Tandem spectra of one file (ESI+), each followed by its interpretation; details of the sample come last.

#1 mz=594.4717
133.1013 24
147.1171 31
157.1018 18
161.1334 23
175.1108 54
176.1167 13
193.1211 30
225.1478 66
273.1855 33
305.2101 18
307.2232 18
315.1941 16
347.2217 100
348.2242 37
Fragments with one fitting formula: 161.1334 C12H17+, 157.1018 C12H13+, 147.1171 C11H15+, 133.1013 C10H13+. No formula scored well. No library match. RT 602 s.

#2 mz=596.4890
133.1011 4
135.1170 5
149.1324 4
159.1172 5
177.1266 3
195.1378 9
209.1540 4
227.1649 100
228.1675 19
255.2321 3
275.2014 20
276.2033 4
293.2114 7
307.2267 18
Likely formula C35H62O6 ([M+NH4]+, ion C35H66NO6+). RT 617 s.
Peak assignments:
- 133.1011 C10H13+
- 135.1170 C10H15+
- 149.1324 C11H17+
- 159.1172 C12H15+
- 195.1378 C12H19O2+
- 209.1540 C13H21O2+
- 227.1649 C13H23O3+
- 275.2014 C18H27O2+
- 293.2114 C18H29O3+
- 307.2267 C19H31O3+

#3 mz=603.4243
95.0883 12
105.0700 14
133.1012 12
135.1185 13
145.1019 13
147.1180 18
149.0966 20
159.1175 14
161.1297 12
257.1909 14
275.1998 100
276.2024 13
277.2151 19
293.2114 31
Ion formula probably C36H59O7+. RT 529 s.
Peak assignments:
- 105.0700 C8H9+
- 133.1012 C10H13+
- 145.1019 C11H13+
- 149.0966 C10H13O+
- 159.1175 C12H15+
- 257.1909 C18H25O+
- 275.1998 C18H27O2+
- 277.2151 C18H29O2+
- 293.2114 C18H29O3+

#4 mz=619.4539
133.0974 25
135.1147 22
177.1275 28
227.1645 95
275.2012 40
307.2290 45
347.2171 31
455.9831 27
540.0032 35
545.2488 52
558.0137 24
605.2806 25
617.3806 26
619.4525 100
Ion formula probably C35H64NaO7+. RT 569 s.

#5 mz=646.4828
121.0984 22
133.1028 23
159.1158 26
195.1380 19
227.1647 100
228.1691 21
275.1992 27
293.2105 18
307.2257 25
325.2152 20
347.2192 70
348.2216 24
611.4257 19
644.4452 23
No formula scored well. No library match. RT 586 s.

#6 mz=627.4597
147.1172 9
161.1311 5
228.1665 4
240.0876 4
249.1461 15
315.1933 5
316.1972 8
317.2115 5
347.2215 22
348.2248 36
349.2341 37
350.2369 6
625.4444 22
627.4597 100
Fragments with one fitting formula: 147.1172 C11H15+. No formula scored well. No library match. RT 614 s.

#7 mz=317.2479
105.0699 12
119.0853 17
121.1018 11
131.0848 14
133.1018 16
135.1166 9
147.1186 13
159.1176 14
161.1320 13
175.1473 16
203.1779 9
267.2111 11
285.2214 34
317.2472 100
Tentatively the lipid FA 20:5 methyl ester (C21H32O2, [M+H]+). RT 533 s.
Peak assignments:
- 105.0699 C8H9+
- 119.0853 C9H11+ (C12H22O2 lost)
- 121.1018 C9H13+ (C12H20O2 lost)
- 131.0848 C10H11+ (C11H22O2 lost)
- 133.1018 C10H13+ (C11H20O2 lost)
- 135.1166 C10H15+ (C11H18O2 lost)
- 159.1176 C12H15+ (C9H18O2 lost)
- 161.1320 C12H17+ (C9H16O2 lost)
- 175.1473 C13H19+ (C8H14O2 lost)
- 267.2111 C20H27+ (CH6O2 lost)
- 285.2214 C20H29O+ (CH4O lost)
- 317.2472 precursor

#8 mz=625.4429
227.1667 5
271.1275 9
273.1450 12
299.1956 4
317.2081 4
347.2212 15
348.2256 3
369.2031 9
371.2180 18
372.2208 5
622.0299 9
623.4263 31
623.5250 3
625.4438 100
No formula scored well. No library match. RT 620 s.

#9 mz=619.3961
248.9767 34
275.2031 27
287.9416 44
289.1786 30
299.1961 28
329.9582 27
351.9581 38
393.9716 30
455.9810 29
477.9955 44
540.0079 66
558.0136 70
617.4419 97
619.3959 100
Ion formula probably C39H55O6+. This spectrum alone may not be enough to confirm it. Much of the strong signal is not assigned to this ion. RT 536 s.

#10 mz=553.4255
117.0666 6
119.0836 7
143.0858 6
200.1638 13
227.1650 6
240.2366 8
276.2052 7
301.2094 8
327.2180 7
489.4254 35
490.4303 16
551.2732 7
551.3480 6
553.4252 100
Fragments with one fitting formula: 143.0858 C11H11+. No formula scored well. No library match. RT 580 s.

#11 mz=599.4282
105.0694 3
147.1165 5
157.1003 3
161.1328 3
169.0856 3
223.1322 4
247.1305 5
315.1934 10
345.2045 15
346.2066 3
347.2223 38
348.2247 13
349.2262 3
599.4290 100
Ion formula probably C35H60NaO6+. RT 602 s.
Peak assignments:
- 105.0694 C8H9+
- 147.1165 C11H15+
- 157.1003 C12H13+
- 161.1328 C12H17+
- 169.0856 C9H13O3+
- 223.1322 C13H19O3+
- 247.1305 C13H20NaO3+
- 347.2223 C21H31O4+
- 599.4290 precursor

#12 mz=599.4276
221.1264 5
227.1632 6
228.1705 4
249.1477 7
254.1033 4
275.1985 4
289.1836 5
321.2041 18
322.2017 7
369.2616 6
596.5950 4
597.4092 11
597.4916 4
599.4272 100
Formula candidates: C32H59N2O8+ (84% of fragment height). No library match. RT 576 s.

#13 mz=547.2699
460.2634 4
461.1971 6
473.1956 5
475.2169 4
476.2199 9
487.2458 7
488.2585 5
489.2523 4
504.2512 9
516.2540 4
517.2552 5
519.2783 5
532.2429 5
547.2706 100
Neutral losses: C2H4O2 to 487.2458. Formula candidates: C28H44NaO7S+ (86% of fragment height). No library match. RT 596 s.

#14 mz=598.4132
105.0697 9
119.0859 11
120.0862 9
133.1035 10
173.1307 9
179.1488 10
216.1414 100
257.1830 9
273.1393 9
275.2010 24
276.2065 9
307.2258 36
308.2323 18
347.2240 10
Fragments with one fitting formula: 119.0859 C9H11+, 105.0697 C8H9+. No formula scored well. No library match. RT 596 s.

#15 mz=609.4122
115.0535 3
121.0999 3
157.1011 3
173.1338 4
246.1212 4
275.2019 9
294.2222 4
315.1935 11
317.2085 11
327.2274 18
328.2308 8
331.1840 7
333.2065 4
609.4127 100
Likely formula C36H58O6 ([M+Na]+, ion C36H58NaO6+). Another ion of the same compound would help confirm this. RT 530 s.
Peak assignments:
- 115.0535 C9H7+
- 157.1011 C12H13+
- 246.1212 C13H19NaO3+•
- 275.2019 C18H27O2+
- 317.2085 C18H30NaO3+
- 327.2274 C20H32NaO2+
- 333.2065 C20H29O4+
- 609.4127 precursor

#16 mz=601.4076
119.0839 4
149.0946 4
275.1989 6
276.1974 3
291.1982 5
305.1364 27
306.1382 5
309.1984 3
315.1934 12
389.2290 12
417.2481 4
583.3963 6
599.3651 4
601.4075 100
Neutral losses: H2O to 583.3963. No formula scored well. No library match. RT 533 s.

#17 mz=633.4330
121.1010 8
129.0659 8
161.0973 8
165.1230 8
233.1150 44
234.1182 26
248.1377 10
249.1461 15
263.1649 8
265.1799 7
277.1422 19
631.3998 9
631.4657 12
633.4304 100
Fragments with one fitting formula: 165.1230 C6H17N2O3+, 121.1010 C9H13+. No formula scored well. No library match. RT 552 s.

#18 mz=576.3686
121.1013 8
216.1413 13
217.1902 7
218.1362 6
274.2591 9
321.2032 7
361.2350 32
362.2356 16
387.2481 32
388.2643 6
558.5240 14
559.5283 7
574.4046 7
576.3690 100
Fragments with one fitting formula: 121.1013 C9H13+. No formula scored well. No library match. RT 602 s.

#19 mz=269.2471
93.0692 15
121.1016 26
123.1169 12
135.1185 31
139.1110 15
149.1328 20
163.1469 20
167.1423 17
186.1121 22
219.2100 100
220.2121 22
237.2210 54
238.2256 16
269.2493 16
Composition C17H33O2+; not identified further. Class: Fatty Acyls. RT 567 s.
Peak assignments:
- 93.0692 C7H9+ (C10H24O2 lost)
- 121.1016 C9H13+ (C8H20O2 lost)
- 123.1169 C9H15+ (C8H18O2 lost)
- 139.1110 C9H15O+ (C8H18O lost)
- 167.1423 C11H19O+ (C6H14O lost)
- 219.2100 C16H27+ (CH6O2 lost)
- 237.2210 C16H29O+ (CH4O lost)
- 269.2493 precursor

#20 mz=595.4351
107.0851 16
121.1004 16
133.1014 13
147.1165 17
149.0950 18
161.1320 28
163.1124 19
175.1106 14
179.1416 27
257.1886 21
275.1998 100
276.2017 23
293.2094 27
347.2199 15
Fragments with one fitting formula: 163.1124 C11H15O+, 161.1320 C12H17+, 147.1165 C11H15+, 133.1014 C10H13+, 121.1004 C9H13+, 107.0851 C8H11+. Formula candidates: C36H60NaO5+ (91% of fragment height). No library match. RT 612 s.

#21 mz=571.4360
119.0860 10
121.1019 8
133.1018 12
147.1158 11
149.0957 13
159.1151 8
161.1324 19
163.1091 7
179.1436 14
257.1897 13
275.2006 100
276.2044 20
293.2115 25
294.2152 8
Ion formula probably C36H59O5+. RT 624 s.
Peak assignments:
- 119.0860 C9H11+
- 121.1019 C9H13+
- 133.1018 C10H13+
- 147.1158 C11H15+
- 149.0957 C10H13O+
- 161.1324 C12H17+
- 179.1436 C12H19O+
- 257.1897 C18H25O+
- 275.2006 C18H27O2+
- 293.2115 C18H29O3+

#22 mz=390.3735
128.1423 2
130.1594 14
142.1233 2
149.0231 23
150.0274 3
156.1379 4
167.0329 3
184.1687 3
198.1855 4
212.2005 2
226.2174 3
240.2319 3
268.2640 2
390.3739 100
Fragments with one fitting formula: 142.1233 C8H16NO+, 130.1594 C8H20N+, 128.1423 C8H18N+. No formula scored well. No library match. RT 616 s.

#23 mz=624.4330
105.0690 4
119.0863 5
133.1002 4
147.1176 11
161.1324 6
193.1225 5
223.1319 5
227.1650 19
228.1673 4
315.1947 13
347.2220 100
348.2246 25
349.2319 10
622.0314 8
Fragments with one fitting formula: 161.1324 C12H17+, 147.1176 C11H15+. No formula scored well. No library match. RT 615 s.

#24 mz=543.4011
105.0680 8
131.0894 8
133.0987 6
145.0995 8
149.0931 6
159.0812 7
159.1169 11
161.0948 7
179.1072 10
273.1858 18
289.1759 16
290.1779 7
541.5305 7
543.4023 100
Fragments with one fitting formula: 159.1169 C12H15+. No formula scored well. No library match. RT 627 s.

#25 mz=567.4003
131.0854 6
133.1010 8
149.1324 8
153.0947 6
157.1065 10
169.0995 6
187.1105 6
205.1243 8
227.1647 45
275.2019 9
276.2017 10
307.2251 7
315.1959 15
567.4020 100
Fragments with one fitting formula: 149.1324 C11H17+, 133.1010 C10H13+, 131.0854 C10H11+. No formula scored well. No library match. RT 614 s.

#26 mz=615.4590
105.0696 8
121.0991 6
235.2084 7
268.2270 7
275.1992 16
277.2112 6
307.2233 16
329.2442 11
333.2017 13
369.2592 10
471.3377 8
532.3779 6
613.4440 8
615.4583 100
Ion formula probably C36H64NaO6+. RT 587 s.
Peak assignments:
- 105.0696 C8H9+
- 307.2233 C17H32NaO3+
- 329.2442 C20H34NaO2+
- 333.2017 C18H30NaO4+
- 369.2592 C19H38NaO5+
- 615.4583 precursor

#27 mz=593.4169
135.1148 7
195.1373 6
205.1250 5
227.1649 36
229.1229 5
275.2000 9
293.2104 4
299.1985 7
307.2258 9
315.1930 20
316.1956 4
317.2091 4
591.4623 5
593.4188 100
No formula scored well. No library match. RT 622 s.

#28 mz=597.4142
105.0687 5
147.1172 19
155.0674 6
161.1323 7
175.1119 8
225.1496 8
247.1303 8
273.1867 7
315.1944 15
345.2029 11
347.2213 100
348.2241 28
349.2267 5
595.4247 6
Ion formula probably C37H57O6+. RT 601 s.
Peak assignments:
- 147.1172 C11H15+
- 161.1323 C12H17+
- 175.1119 C12H15O+
- 225.1496 C13H21O3+
- 315.1944 C20H27O3+
- 347.2213 C21H31O4+

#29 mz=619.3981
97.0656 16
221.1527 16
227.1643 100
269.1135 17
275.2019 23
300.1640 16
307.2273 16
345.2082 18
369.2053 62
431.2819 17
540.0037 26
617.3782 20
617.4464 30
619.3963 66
Fragments with one fitting formula: 97.0656 C6H9O+. No formula scored well. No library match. RT 602 s.

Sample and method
Sample origin: Cyanobacteria
Instrument: maXis
Data set: Cyanobacteria Plate 32 33 34
